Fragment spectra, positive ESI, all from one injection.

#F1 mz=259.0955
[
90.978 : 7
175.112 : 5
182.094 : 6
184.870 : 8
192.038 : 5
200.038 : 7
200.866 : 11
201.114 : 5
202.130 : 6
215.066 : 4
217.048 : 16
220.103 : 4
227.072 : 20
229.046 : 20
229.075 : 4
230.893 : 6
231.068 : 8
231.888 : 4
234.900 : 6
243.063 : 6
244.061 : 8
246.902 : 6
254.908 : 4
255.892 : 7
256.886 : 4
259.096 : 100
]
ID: Ion formula probably C15H15O4+. Retention 12.2 min.

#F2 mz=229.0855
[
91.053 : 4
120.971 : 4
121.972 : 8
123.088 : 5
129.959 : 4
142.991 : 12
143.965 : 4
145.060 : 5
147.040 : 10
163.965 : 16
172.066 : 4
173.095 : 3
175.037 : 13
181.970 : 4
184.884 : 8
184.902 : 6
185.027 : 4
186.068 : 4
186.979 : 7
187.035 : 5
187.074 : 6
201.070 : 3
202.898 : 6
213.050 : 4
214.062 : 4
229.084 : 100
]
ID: Ion formula probably C14H13O3+. Retention 12.2 min.

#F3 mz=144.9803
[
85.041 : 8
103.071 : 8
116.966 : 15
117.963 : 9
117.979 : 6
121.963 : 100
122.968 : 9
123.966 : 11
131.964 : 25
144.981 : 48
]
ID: Likely inorganic or metal-containing ion. (p = 0.80). Retention 12.3 min.

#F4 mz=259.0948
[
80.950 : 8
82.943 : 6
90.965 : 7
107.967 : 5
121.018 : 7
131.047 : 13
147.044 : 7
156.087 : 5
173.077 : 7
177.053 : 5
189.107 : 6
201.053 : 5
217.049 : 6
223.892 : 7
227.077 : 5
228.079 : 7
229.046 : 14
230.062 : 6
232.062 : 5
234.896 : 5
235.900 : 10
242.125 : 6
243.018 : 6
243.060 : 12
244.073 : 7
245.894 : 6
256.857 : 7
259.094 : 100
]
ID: Ion formula C15H15O4+; adduct and structure open. This scan alone may not settle the call. Retention 12.6 min.

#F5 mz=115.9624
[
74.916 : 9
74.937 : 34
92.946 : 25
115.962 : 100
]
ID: Likely inorganic or metal-containing ion. This scan alone may not settle the call. (p = 0.76). Retention 12.6 min.

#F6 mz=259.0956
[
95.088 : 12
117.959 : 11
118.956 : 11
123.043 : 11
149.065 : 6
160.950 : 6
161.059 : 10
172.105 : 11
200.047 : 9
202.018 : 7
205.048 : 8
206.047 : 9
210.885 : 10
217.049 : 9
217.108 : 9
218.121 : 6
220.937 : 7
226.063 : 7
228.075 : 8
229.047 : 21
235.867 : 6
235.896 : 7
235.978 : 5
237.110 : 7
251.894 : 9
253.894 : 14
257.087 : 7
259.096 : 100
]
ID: Ion formula probably C15H15O4+. Retention 12.6 min.

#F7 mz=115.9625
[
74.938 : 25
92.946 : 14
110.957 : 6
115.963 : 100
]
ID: Likely inorganic or metal-containing ion. (p = 0.80). Retention 12.6 min.

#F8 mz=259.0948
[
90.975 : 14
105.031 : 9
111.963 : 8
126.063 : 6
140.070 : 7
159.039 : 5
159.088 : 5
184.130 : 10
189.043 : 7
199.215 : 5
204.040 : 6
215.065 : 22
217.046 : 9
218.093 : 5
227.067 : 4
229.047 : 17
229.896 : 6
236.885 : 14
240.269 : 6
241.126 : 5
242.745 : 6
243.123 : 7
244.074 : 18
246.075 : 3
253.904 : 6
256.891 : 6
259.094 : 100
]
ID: Ion formula C15H15O4+; adduct and structure open. This scan alone may not settle the call. Retention 12.6 min.

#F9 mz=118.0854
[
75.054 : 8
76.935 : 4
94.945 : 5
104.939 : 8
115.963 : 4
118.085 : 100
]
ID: Ion formula probably C5H12NO2+. This scan alone may not settle the call. Retention 12.7 min.

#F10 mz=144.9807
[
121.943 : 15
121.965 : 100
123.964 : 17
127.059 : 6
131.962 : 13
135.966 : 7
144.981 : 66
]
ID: Likely inorganic or metal-containing ion. This scan alone may not settle the call. (p = 0.73). Retention 12.8 min.

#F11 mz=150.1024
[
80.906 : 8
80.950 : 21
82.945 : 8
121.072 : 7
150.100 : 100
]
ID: Ion formula probably C8H12N3+. This scan alone may not settle the call. Retention 12.8 min.

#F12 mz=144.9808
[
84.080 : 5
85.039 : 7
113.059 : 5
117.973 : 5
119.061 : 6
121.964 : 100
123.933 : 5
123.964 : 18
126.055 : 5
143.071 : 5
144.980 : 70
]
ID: Likely inorganic or metal-containing ion. (p = 0.80). Retention 12.8 min.

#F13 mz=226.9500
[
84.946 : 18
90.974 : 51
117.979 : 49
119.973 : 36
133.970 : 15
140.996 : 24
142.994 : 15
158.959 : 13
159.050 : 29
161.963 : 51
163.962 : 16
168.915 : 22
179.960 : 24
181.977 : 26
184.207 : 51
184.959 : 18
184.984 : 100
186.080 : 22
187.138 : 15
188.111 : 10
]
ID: Likely inorganic or metal-containing ion. This scan alone may not settle the call. (p = 0.75). Retention 12.8 min.

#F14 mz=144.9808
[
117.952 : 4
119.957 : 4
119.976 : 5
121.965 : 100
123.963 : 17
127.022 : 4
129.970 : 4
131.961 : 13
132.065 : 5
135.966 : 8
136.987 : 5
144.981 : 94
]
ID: Likely inorganic or metal-containing ion. (p = 0.80). Retention 12.9 min.

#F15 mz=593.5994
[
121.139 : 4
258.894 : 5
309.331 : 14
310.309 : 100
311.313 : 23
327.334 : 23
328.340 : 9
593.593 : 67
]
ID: [M+H]+ of C38H76N2O2; a weak lead is CCCCCCCCCCCCCCCCCC(=O)NCCNC(=O)CCCCCCCCCCCCCCCCC or something close to it. (p = 0.68). Retention 12.9 min.
Peak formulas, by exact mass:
  310.309 C20H40NO+
  327.334 C20H43N2O+
  593.593 precursor
Structure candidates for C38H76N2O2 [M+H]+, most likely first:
  68% CCCCCCCCCCCCCCCCCC(=O)NCCNC(=O)CCCCCCCCCCCCCCCCC
  32% something else

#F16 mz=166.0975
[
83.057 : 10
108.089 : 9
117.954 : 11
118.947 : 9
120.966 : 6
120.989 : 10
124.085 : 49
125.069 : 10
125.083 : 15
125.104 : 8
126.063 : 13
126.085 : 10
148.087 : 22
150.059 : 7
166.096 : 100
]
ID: Ion formula probably C8H12N3O+. Retention 13.0 min.

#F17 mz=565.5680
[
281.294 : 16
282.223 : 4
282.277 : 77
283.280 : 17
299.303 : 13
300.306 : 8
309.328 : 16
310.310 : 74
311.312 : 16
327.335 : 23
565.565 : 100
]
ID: [M+H]+ of C36H72N2O2; probably N-[2-(hexadecanoylamino)ethyl]octadecanamide, CCCCCCCCCCCCCCCCCC(=O)NCCNC(=O)CCCCCCCCCCCCCCC or a near isomer. (p = 0.72). Retention 13.0 min.
Peak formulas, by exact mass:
  281.294 C18H37N2+
  282.277 C18H36NO+
  299.303 C18H39N2O+
  310.310 C20H40NO+
  327.335 C20H43N2O+
  565.565 precursor
Structure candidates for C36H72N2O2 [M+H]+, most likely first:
  72% N-[2-(hexadecanoylamino)ethyl]octadecanamide, CCCCCCCCCCCCCCCCCC(=O)NCCNC(=O)CCCCCCCCCCCCCCC
  28% something else

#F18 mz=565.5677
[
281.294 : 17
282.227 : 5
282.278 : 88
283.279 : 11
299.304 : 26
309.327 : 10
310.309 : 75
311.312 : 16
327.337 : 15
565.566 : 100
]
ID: [M+H]+ of C36H72N2O2; probably N-[2-(hexadecanoylamino)ethyl]octadecanamide, CCCCCCCCCCCCCCCCCC(=O)NCCNC(=O)CCCCCCCCCCCCCCC or a near isomer. (p = 0.72). Retention 13.0 min.
Peak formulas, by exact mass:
  281.294 C18H37N2+
  282.278 C18H36NO+
  299.304 C18H39N2O+
  309.327 C20H41N2+
  310.309 C20H40NO+
  327.337 C20H43N2O+
  565.566 precursor
Structure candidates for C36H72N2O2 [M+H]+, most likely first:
  72% N-[2-(hexadecanoylamino)ethyl]octadecanamide, CCCCCCCCCCCCCCCCCC(=O)NCCNC(=O)CCCCCCCCCCCCCCC
  28% something else

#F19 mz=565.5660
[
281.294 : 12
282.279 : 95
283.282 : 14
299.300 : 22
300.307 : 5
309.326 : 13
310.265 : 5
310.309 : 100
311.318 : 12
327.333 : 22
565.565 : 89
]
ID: [M+H]+ of C36H72N2O2; probably N-[2-(hexadecanoylamino)ethyl]octadecanamide, CCCCCCCCCCCCCCCCCC(=O)NCCNC(=O)CCCCCCCCCCCCCCC or a near isomer. (p = 0.72). Retention 13.1 min.
Peak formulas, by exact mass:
  281.294 C18H37N2+
  282.279 C18H36NO+
  309.326 C20H41N2+
  310.309 C20H40NO+
  327.333 C20H43N2O+
  565.565 precursor
Structure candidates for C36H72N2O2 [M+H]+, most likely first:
  72% N-[2-(hexadecanoylamino)ethyl]octadecanamide, CCCCCCCCCCCCCCCCCC(=O)NCCNC(=O)CCCCCCCCCCCCCCC
  28% something else

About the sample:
Organism: Citrus sinensis
Instrument: maXis 4G
Preparation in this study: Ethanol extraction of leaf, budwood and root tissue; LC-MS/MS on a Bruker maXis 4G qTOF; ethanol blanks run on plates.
Strain: Temple scion
Extract: ethanol
Setting: orchard grove
Material: Leaf
Disease rating: 3
Genotype: rootstock Cleopatra Mandarin
Data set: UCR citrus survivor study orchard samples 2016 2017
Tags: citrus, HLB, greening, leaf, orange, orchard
